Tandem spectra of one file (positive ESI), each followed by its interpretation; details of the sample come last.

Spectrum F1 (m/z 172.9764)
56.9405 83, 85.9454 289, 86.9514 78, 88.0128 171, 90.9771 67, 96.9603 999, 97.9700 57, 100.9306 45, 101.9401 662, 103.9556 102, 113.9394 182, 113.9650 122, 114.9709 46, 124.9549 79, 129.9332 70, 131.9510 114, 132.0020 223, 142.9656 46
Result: Likely inorganic or metal-containing ion. Eluted at 14 s.

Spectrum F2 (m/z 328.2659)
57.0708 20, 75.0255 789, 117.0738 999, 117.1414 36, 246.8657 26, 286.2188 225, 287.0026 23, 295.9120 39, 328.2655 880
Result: Neutral losses: C3H6 to 286.2188. Tentative formulas, best first: C19H38NOS+, score 0.29. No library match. Eluted at 16 s.

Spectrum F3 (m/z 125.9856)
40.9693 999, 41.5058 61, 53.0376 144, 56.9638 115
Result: Likely inorganic or metal-containing ion. Eluted at 17 s.

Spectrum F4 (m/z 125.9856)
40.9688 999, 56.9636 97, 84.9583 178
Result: Likely inorganic or metal-containing ion. Eluted at 33 s.

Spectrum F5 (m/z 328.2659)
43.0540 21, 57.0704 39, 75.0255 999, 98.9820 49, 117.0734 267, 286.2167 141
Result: Tentative formulas, best first: C19H38NOS+, score 0.32. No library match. Eluted at 36 s.

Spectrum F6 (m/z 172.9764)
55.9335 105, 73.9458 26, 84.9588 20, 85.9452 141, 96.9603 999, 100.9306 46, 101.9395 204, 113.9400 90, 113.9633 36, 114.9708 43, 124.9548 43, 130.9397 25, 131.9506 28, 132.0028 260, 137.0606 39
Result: Likely inorganic or metal-containing ion. Eluted at 46 s.

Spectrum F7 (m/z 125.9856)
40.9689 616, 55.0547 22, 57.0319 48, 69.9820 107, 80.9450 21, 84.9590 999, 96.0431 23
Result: Reads as calcium adduct ion (CaC3H4NO2+). Eluted at 58 s.

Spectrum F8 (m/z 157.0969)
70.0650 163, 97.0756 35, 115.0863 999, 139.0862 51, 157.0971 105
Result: Neutral losses: C2H2O to 115.0863. Likely formula C7H12N2O2 ([M+H]+, ion C7H13N2O2+). Eluted at 77 s.
Candidates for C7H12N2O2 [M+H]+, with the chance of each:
- CC(=O)NC1CCCNC1=O 0.33
- something else 0.67

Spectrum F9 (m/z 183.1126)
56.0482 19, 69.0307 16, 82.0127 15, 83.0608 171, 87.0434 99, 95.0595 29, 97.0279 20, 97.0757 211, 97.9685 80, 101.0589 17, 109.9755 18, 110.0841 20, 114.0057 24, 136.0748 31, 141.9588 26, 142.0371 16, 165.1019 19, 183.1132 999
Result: Best ion formula, uncertain: C9H15N2O2+. Eluted at 86 s.
Candidates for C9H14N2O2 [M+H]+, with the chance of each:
- 4-(4,5-dimethylimidazol-1-yl)butanoic acid, Cc1ncn(CCCC(=O)O)c1C 0.12
- something else 0.88

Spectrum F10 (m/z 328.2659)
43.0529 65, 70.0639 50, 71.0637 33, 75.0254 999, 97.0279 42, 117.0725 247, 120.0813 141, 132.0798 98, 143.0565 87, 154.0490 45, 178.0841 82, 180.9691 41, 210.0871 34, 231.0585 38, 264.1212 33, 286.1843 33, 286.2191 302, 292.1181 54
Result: Neutral losses: C3H6 to 286.2191. Fragments with one fitting formula: 120.0813 C8H10N+. Tentative formulas, best first: C19H38NOS+, score 0.19. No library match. Eluted at 89 s.

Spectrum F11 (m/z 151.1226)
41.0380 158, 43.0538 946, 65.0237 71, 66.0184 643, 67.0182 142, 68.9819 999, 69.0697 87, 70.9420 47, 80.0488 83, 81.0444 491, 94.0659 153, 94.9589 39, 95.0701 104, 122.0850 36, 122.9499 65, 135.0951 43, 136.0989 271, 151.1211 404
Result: Composition C9H15N2+; not identified further. Eluted at 96 s.

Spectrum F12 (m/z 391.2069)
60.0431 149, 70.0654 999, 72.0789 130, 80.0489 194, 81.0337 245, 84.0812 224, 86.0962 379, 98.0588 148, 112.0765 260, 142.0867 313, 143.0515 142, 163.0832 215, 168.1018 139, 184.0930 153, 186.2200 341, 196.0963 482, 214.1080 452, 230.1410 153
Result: Likely formula C17H30N2O8 ([M+H]+, ion C17H31N2O8+). Class: Carboxylic acids and derivatives. A better scan would help confirm this. Eluted at 101 s.
Candidates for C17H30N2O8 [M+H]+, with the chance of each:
- CC(C)CC(NC(=O)C1CCCN1CC(=O)C(O)C(O)C(O)CO)C(=O)O (in silico) 0.10
- something else 0.90

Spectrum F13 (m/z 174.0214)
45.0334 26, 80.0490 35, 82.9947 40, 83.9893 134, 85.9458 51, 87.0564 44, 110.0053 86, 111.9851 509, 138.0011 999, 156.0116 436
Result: Neutral losses: H2O to 156.0116, 2 H2O to 138.0011. Likely 2-(1-hydroxyethyl)-1,3-thiazole-4-carboxylic acid, CC(O)c1nc(C(=O)O)cs1 (C6H7NO3S, [M+H]+). Class: Azoles. Eluted at 107 s.
Candidates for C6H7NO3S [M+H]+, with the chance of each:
- 2-(1-hydroxyethyl)-1,3-thiazole-4-carboxylic acid, CC(O)c1nc(C(=O)O)cs1 0.77
- something else 0.23

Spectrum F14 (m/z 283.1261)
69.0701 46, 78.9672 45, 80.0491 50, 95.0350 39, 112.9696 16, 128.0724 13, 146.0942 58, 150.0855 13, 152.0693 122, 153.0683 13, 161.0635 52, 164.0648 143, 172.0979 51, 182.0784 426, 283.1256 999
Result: Best ion formula, uncertain: C11H20N2NaO5+. Eluted at 111 s.

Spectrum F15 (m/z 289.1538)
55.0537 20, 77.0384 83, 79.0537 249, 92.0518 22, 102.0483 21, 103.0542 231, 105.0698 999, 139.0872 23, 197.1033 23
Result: Likely formula C16H20N2O3 ([M+H]+, ion C16H21N2O3+). Eluted at 114 s.

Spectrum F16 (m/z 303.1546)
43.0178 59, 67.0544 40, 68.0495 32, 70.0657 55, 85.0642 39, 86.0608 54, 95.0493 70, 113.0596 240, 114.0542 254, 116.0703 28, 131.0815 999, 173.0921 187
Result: [M+H]+ of C13H22N2O6; best candidate, uncertain: CC(=O)NC(CCCN(O)C(=O)C=C(C)CCO)C(=O)O. Eluted at 118 s.
Candidates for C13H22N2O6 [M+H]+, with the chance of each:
- CC(=O)NC(CCCN(O)C(=O)C=C(C)CCO)C(=O)O 0.68
- something else 0.32

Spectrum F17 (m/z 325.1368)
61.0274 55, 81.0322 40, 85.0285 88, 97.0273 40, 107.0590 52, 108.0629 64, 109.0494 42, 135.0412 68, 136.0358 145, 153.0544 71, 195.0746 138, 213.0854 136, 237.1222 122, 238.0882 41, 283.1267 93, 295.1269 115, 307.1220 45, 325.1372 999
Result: Neutral losses: CH2O to 295.1269, C2H2O to 283.1267. Likely CC(=O)NC(CCCN(O)C(=O)C=C(C)CCO)C(=O)O (C13H22N2O6, [M+Na]+). A better scan would help confirm this. Eluted at 118 s.
Candidates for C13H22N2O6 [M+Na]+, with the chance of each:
- CC(=O)NC(CCCN(O)C(=O)C=C(C)CCO)C(=O)O 0.71
- something else 0.29

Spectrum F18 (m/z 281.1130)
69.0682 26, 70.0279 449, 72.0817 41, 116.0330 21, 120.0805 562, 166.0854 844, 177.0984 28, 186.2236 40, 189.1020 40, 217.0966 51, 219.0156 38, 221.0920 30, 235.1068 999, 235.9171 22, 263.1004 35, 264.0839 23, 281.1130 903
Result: Neutral losses: CH2O2 to 235.1068. [M+H]+ of C13H16N2O5; best candidate, uncertain: beta-aspartyl-phenylalanine, NC(CC(=O)NC(Cc1ccccc1)C(=O)O)C(=O)O. Eluted at 124 s.
Candidates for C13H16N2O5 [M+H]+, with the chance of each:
- beta-aspartyl-phenylalanine, NC(CC(=O)NC(Cc1ccccc1)C(=O)O)C(=O)O 0.59
- Asp-Phe, NC(CC(=O)O)C(=O)NC(Cc1ccccc1)C(=O)O 0.05
- something else 0.36

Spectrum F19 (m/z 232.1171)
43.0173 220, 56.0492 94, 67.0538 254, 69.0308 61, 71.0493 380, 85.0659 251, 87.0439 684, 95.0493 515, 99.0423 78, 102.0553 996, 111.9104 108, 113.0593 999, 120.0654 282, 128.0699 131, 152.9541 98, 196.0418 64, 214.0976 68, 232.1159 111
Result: Likely formula C10H17NO5 ([M+H]+, ion C10H18NO5+). Eluted at 128 s.
Candidates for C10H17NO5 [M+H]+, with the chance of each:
- CC(=CC(=O)N(O)CCCC(=O)O)CCO (in silico) 0.18
- something else 0.82

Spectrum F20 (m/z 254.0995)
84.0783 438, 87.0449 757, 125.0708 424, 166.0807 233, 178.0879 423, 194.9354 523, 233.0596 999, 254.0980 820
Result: Composition C10H17NNaO5+; not identified further. This ion alone may not settle the call. Eluted at 128 s.

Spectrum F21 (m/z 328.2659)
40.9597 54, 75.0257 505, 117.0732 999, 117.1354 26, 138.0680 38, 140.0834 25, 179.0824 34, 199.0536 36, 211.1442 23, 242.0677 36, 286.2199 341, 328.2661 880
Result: Neutral losses: C3H6 to 286.2199. Tentative formulas, best first: C19H38NOS+, score 0.24. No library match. Eluted at 130 s.

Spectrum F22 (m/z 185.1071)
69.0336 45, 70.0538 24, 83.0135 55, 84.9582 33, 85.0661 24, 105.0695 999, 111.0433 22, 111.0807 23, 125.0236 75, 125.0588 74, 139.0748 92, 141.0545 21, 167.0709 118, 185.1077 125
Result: Likely formula C12H13N2 ([M]+, ion C12H13N2+). A better scan would help confirm this. Eluted at 131 s.
Candidates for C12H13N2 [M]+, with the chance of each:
- 1-[(3-methylphenyl)methyl]pyrazin-1-ium, Cc1cccc(C[n+]2ccncc2)c1 0.20
- 1-(2-phenylethyl)pyrazin-1-ium, c1ccc(CC[n+]2ccncc2)cc1 0.12
- 1-[(2-methylphenyl)methyl]pyrazin-1-ium, Cc1ccccc1C[n+]1ccncc1 0.08
- 1-[(4-methylphenyl)methyl]pyrazin-1-ium, Cc1ccc(C[n+]2ccncc2)cc1 0.04
- something else 0.56

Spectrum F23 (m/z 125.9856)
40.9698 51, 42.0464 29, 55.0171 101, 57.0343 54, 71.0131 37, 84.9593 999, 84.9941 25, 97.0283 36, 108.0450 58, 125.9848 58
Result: Likely inorganic or metal-containing ion. A better scan would help confirm this. Eluted at 134 s.

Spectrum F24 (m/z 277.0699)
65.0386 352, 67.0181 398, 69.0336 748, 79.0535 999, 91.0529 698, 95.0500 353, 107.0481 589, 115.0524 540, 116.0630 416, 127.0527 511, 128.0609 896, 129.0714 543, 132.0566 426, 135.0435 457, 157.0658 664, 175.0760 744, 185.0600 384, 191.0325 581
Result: Likely formula C14H12O6 ([M+H]+, ion C14H13O6+). Eluted at 140 s.

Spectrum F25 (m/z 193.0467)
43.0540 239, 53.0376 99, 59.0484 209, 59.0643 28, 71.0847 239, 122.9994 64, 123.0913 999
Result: Composition C8H10NaO4+; not identified further. This ion alone may not settle the call. Eluted at 150 s.

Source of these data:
Sample origin: Penicillium atrosanguineum
MS platform: 6545 Q-TOF LC/MS
Preparation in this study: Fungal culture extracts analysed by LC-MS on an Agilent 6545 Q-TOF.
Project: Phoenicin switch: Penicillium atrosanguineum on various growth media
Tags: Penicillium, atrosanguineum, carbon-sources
